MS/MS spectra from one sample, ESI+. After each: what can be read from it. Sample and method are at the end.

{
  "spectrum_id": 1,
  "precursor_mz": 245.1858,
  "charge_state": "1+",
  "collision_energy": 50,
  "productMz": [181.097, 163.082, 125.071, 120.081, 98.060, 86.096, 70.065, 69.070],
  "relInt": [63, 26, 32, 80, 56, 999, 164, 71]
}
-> Tentatively H-Leu-Ile-OH, CCC(C)C(NC(=O)C(N)CC(C)C)C(=O)O or a related isomer (C12H24N2O3, [M+H]+). (p = 0.57). Observed at 19.0 min.
Assigned peaks: 120.081 C8H10N+; 98.060 C5H8NO+; 86.096 C5H12N+; 70.065 C4H8N+; 69.070 C5H9+

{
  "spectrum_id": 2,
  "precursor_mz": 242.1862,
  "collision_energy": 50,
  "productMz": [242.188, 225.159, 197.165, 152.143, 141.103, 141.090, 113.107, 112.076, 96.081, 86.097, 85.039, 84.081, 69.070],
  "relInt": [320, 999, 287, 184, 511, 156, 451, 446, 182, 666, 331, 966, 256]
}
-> Likely formula C12H23N3O2 ([M+H]+, ion C12H24N3O2+). (p = 0.74). Observed at 19.0 min.
Chance of each structure for C12H23N3O2 [M+H]+: 3-(4-aminobutyl)-6-(2-methylpropyl)piperazine-2,5-dione, CC(C)CC1NC(=O)C(CCCCN)NC1=O (0.34); 3-(4-aminobutyl)-6-[(2S)-butan-2-yl]piperazine-2,5-dione, CCC(C)C1NC(=O)C(CCCCN)NC1=O (in silico) (0.12); not listed (0.54)
Assigned peaks: 242.188 C12H24N3O2+ precursor; 225.159 C12H21N2O2+ (NH3 lost); 197.165 C11H21N2O+ (CH3NO lost); 152.143 C10H18N+ (C2H6N2O2 lost); 141.103 C7H13N2O+; 141.090 C8H13O2+; 113.107 C6H13N2+; 112.076 C6H10NO+; 96.081 C6H10N+; 86.097 C5H12N+; 85.039 C3H5N2O+; 84.081 C5H10N+; 69.070 C5H9+

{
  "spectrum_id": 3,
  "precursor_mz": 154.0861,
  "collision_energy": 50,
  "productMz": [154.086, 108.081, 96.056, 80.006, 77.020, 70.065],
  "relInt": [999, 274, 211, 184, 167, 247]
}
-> Likely formula C8H11NO2 ([M+H]+, ion C8H12NO2+). (p = 0.82). Observed at 19.0 min.
Chance of each structure for C8H11NO2 [M+H]+: 2-[[(Z)-but-2-enylidene]amino]but-2-enoic acid, CC=CC=NC(=CC)C(=O)O (0.10); 3,4-dimethyl-1H-pyridine-4-carboxylic acid, CC1=CNC=CC1(C)C(=O)O (0.05); not listed (0.85)
Assigned peaks: 154.086 C8H12NO2+ precursor; 108.081 C7H10N+ (CH2O2 lost); 70.065 C4H8N+ (C4H4O2 lost)

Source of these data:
Mass spectrometer: Thermo Orbitrap Exploris 240
Sample: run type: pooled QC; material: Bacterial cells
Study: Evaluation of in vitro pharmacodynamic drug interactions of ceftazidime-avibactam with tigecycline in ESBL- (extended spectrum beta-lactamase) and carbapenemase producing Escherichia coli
